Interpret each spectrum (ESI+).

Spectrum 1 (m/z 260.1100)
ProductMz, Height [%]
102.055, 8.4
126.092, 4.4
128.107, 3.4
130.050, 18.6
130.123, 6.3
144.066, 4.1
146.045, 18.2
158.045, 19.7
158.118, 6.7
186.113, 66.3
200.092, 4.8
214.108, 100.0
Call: Low-mass fragments fit 158.118 C8H16NO2+, 102.055 C4H8NO2+. Eluted at 4.4 min.

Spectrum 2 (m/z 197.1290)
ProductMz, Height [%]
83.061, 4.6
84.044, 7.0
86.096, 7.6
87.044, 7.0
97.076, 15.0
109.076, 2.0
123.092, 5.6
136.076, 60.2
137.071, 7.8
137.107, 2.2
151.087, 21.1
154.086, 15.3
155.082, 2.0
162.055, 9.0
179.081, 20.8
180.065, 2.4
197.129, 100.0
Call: Ion formula probably C10H17N2O2+. Eluted at 4.3 min.
Possible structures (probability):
4-amino-5-(cyclopentylamino)-5-oxopentanoic acid, NC(CCC(=O)O)C(=O)NC1CCCC1 as [M+H-H2O]+, p=0.07
Fasoracetam, O=C1CCC(C(=O)N2CCCCC2)N1 as [M+H]+, p=0.05
something else, p=0.88
Assigned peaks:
83.061 = C4H7N2+
84.044 = C4H6NO+
86.096 = C5H12N+
87.044 = C4H7O2+
97.076 = C5H9N2+
123.092 = C7H11N2+ (C3H6O2 lost)
136.076 = C8H10NO+ (C2H7NO lost)
137.071 = C7H9N2O+ (C3H8O lost)
151.087 = C8H11N2O+ (C2H6O lost)
154.086 = C8H12NO2+ (C2H5N lost)
197.129 = C10H17N2O2+ precursor

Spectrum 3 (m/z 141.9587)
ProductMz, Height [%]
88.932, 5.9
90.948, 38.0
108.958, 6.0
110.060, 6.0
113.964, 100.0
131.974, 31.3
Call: Reads as inorganic or metal-containing ion. Eluted at 4.2 min.

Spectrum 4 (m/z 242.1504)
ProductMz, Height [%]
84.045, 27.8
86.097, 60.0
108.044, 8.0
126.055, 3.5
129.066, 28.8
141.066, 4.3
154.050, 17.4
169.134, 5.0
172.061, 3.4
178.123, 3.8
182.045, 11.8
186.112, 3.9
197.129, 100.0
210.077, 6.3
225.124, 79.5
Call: Tentatively CC(C)CC1NC(=O)C(CCC(N)=O)NC1=O or a related isomer (C11H19N3O3, [M+H]+). Likely class: Carboxylic acids and derivatives. Eluted at 4.4 min.
Possible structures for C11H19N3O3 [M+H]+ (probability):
CC(C)CC1NC(=O)C(CCC(N)=O)NC1=O, p=0.62
3-(5-butan-2-yl-3,6-dioxopiperazin-2-yl)propanamide, CCC(C)C1NC(=O)C(CCC(N)=O)NC1=O (in silico), p=0.03
something else, p=0.35
Assigned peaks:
84.045 = C4H6NO+
86.097 = C5H12N+
108.044 = C6H6NO+
129.066 = C5H9N2O2+
141.066 = C6H9N2O2+
154.050 = C7H8NO3+ (C4H12N2 lost)
169.134 = C9H17N2O+ (C2H3NO2 lost)
197.129 = C10H17N2O2+ (CH3NO lost)
225.124 = C11H17N2O3+ (NH3 lost)

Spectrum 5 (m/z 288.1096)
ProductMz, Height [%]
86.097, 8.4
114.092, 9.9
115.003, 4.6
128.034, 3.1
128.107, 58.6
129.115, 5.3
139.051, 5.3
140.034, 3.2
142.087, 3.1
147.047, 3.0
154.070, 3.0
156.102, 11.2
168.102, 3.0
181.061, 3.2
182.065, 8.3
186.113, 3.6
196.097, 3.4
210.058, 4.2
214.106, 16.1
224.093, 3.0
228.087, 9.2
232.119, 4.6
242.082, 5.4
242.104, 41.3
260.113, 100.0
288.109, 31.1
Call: Ion formula probably C12H18NO7+. Eluted at 4.5 min.
Assigned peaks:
86.097 = C5H12N+
114.092 = C6H12NO+
115.003 = C4H3O4+
128.107 = C7H14NO+
156.102 = C8H14NO2+
182.065 = C5H12NO6+
214.106 = C10H16NO4+ (C2H2O3 lost)
228.087 = C10H14NO5+ (C2H4O2 lost)
232.119 = C10H18NO5+ (C2O2 lost)
260.113 = C11H18NO6+ (CO lost)
288.109 = C12H18NO7+ precursor

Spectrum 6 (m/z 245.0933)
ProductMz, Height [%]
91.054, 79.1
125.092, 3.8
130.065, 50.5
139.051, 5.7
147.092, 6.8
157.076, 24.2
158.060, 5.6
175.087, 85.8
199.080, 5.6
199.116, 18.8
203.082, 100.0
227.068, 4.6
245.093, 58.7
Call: Likely formula C13H12N2O3 ([M+H]+, ion C13H13N2O3+). Eluted at 4.3 min.
Possible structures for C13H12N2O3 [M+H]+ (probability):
1-acetyl-3-benzylidenepiperazine-2,5-dione, CC(=O)N1CC(=O)NC(=Cc2ccccc2)C1=O, p=0.48
something else, p=0.52
Assigned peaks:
91.054 = C7H7+
130.065 = C9H8N+
139.051 = C6H7N2O2+
147.092 = C9H11N2+ (C4H2O3 lost)
157.076 = C10H9N2+ (C3H4O3 lost)
158.060 = C10H8NO+ (C3H5NO2 lost)
175.087 = C10H11N2O+ (C3H2O2 lost)
203.082 = C11H11N2O2+ (C2H2O lost)
245.093 = C13H13N2O3+ precursor

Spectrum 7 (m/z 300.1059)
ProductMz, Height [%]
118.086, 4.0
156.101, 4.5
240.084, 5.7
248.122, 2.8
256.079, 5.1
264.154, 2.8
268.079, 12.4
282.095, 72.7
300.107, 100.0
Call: Ion formula probably C11H19NNaO7+. This ion alone may not settle the call. Eluted at 4.4 min.
Assigned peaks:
118.086 = C5H12NO2+
156.101 = C8H14NO2+
240.084 = C9H15NNaO5+ (C2H4O2 lost)
256.079 = C9H15NNaO6+ (C2H4O lost)
268.079 = C10H15NNaO6+ (CH4O lost)
282.095 = C11H17NNaO6+ (H2O lost)
300.107 = C11H19NNaO7+ precursor

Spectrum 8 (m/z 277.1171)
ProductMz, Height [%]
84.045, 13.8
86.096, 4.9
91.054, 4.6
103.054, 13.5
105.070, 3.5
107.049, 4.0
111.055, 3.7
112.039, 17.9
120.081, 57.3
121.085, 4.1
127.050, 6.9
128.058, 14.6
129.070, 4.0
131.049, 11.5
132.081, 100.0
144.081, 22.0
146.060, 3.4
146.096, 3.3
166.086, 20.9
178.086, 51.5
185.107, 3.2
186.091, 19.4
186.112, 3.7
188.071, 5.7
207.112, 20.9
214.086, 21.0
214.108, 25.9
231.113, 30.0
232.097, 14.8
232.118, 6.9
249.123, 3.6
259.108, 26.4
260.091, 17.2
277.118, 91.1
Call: Ion formula probably C14H17N2O4+. This scan alone may not settle the call. Eluted at 4.5 min.
Assigned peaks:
84.045 = C4H6NO+
86.096 = C5H12N+
91.054 = C7H7+
103.054 = C8H7+
112.039 = C5H6NO2+
120.081 = C8H10N+
127.050 = C5H7N2O2+
129.070 = C10H9+
131.049 = C9H7O+
132.081 = C9H10N+
144.081 = C10H10N+
166.086 = C9H12NO2+
178.086 = C10H12NO2+ (C4H5NO2 lost)
186.091 = C12H12NO+ (C2H5NO3 lost)
188.071 = C11H10NO2+ (C3H7NO2 lost)
207.112 = C11H15N2O2+ (C3H2O2 lost)
214.086 = C13H12NO2+ (CH5NO2 lost)
231.113 = C13H15N2O2+ (CH2O2 lost)
232.097 = C13H14NO3+ (CH3NO lost)
259.108 = C14H15N2O3+ (H2O lost)
260.091 = C14H14NO4+ (NH3 lost)
277.118 = C14H17N2O4+ precursor

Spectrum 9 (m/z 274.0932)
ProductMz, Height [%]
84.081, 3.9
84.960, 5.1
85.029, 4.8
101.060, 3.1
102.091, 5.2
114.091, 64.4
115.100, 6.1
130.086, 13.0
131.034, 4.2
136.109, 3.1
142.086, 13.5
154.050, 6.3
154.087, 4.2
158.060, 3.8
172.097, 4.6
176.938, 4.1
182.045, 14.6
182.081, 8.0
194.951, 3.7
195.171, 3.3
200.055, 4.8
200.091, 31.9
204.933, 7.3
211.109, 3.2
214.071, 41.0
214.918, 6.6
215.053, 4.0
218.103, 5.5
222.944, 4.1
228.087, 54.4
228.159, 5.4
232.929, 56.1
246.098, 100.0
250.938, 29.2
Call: Losses from the precursor: CO to 246.098, CH2O2 to 228.087. Eluted at 4.5 min.

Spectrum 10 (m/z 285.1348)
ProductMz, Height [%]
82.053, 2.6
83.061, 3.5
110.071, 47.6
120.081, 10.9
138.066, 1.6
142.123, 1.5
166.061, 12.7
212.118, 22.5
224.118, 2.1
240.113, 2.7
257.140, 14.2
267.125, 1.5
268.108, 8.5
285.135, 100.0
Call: [M+H]+ of C15H16N4O2; probably CYCLO(-HIS-PHE), O=C1NC(Cc2cnc[nH]2)C(=O)NC1Cc1ccccc1 or a near isomer. Likely class: Carboxylic acids and derivatives. Eluted at 4.3 min.
Possible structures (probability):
CYCLO(-HIS-PHE), O=C1NC(Cc2cnc[nH]2)C(=O)NC1Cc1ccccc1 as [M+H]+, p=0.71
Phe-his, NC(Cc1ccccc1)C(=O)NC(Cc1cnc[nH]1)C(=O)O as [M+H-H2O]+, p=0.09
something else, p=0.20
Assigned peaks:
83.061 = C4H7N2+
110.071 = C5H8N3+
120.081 = C8H10N+
166.061 = C7H8N3O2+
212.118 = C13H14N3+ (C2H3NO2 lost)
224.118 = C14H14N3+ (CH3NO2 lost)
240.113 = C14H14N3O+ (CH3NO lost)
257.140 = C14H17N4O+ (CO lost)
268.108 = C15H14N3O2+ (NH3 lost)
285.135 = C15H17N4O2+ precursor

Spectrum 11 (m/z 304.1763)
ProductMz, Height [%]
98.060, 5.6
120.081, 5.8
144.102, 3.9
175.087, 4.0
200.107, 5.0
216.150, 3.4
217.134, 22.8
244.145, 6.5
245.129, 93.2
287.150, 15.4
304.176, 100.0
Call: [M+H]+ of C15H21N5O2; probably N=C(N)NCCCC1NC(=O)C(Cc2ccccc2)NC1=O or a near isomer. Likely class: Carboxylic acids and derivatives. Eluted at 4.4 min.
Possible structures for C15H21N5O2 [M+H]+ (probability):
N=C(N)NCCCC1NC(=O)C(Cc2ccccc2)NC1=O, p=0.74
something else, p=0.26
Assigned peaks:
98.060 = C5H8NO+
120.081 = C8H10N+
144.102 = C7H14NO2+
175.087 = C10H11N2O+
200.107 = C13H14NO+
217.134 = C13H17N2O+ (C2H5N3O lost)
244.145 = C14H18N3O+ (CH4N2O lost)
245.129 = C14H17N2O2+ (CH5N3 lost)
287.150 = C15H19N4O2+ (NH3 lost)
304.176 = C15H22N5O2+ precursor

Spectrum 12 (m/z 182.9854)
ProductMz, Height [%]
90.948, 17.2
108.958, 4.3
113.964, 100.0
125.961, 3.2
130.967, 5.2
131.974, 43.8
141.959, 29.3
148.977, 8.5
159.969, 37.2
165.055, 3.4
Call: Reads as iron adduct ion (FeC5H7N2O2+). Eluted at 4.5 min.

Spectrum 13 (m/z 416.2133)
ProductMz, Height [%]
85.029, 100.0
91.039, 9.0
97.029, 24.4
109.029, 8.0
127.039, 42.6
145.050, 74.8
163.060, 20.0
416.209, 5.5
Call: Tentatively CCCCOC1OC(CO)C(OC2OC(CO)C(O)C(O)C2O)C(O)C1O or a related isomer (C16H30O11, [M+NH4]+). Eluted at 4.4 min.
Possible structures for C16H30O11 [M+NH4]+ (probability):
CCCCOC1OC(CO)C(OC2OC(CO)C(O)C(O)C2O)C(O)C1O, p=0.34
something else, p=0.66
Assigned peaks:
85.029 = C4H5O2+
91.039 = C3H7O3+
97.029 = C5H5O2+
109.029 = C6H5O2+
127.039 = C6H7O3+
145.050 = C6H9O4+
163.060 = C6H11O5+
416.209 = C16H34NO11+ precursor

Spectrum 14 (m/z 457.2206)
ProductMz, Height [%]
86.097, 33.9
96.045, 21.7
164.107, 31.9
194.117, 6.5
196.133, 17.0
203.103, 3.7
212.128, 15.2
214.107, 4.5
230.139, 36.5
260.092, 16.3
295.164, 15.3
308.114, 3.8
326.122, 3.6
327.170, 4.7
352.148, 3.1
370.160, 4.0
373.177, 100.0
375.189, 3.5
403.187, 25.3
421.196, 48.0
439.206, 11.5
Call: Likely formula C21H32N2O9 ([M+H]+, ion C21H33N2O9+). Likely class: Carboxylic acids and derivatives. Eluted at 4.5 min.
Possible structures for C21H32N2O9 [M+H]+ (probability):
CCC(C)C(NC1(CO)OCC(O)C(O)C1O)C(=O)NC(Cc1ccc(O)cc1)C(=O)O, p=0.09
CC(C)CC(NCC(=O)C(O)C(O)C(O)CO)C(=O)NC(Cc1ccc(O)cc1)C(=O)O (in silico), p=0.06
CCC(C)C(NCC(=O)C(O)C(O)C(O)CO)C(=O)NC(Cc1ccc(O)cc1)C(=O)O (in silico), p=0.04
CCC(C)C(NCC1(O)OCC(O)C(O)C1O)C(=O)NC(Cc1ccc(O)cc1)C(=O)O (in silico), p=0.04
something else, p=0.77
Assigned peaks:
86.097 = C5H12N+
96.045 = C5H6NO+
164.107 = C10H14NO+
194.117 = C11H16NO2+
196.133 = C11H18NO2+
212.128 = C11H18NO3+
214.107 = C10H16NO4+
230.139 = C11H20NO4+
295.164 = C15H23N2O4+
327.170 = C19H23N2O3+
373.177 = C20H25N2O5+ (CH8O4 lost)
403.187 = C21H27N2O6+ (3 H2O lost)
421.196 = C21H29N2O7+ (2 H2O lost)
439.206 = C21H31N2O8+ (H2O lost)

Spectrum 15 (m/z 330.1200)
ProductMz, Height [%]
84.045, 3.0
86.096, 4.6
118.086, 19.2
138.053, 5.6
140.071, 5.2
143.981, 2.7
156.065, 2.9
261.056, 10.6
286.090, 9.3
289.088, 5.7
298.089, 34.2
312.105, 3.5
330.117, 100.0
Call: Low-mass fragments fit 140.071 C7H10NO2+, 118.086 C5H12NO2+, 86.096 C5H12N+, 84.045 C4H6NO+. Eluted at 4.6 min.

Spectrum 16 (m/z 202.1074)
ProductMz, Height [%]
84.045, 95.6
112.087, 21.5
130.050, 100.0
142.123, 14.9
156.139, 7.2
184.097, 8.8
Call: Likely formula C9H15NO4 ([M+H]+, ion C9H16NO4+). Likely class: Carboxylic acids and derivatives. Eluted at 4.3 min.
Assigned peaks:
84.045 = C4H6NO+
130.050 = C5H8NO3+ (C4H8O lost)
184.097 = C9H14NO3+ (H2O lost)

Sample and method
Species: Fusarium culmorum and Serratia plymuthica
Acquired on: Q-Exactive
Study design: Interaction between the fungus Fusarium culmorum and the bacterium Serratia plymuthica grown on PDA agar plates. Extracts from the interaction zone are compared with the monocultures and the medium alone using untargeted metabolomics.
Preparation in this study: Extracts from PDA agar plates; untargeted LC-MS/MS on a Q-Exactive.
Medium: PDA agar
Treatment: co-culture interaction zone
Dataset: Fusarium - Serratia Interaction
